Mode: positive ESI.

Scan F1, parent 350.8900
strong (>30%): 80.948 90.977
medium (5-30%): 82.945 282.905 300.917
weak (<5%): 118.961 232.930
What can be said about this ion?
Likely inorganic or metal-containing ion. Confidence 0.80. tR 0.2 min.

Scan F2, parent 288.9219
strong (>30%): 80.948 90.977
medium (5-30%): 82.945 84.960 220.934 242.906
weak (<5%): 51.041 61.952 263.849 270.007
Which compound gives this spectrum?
Likely inorganic or metal-containing ion. Confidence 0.80. tR 0.3 min.

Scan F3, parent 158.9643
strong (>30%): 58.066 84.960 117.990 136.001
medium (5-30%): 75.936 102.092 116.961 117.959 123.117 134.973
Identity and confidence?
No formula scored well. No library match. tR 0.3 min.

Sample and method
Source given for the study: C57BL/6N
Acquired on: Q Exactive
Material: drinking water
Method: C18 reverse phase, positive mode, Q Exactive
Latitude and longitude as deposited: 42.06 N, 87.67 W
Time: surgery
Extract: methanol-water (1:1)
Study: ONR Primary - Stool
Accession: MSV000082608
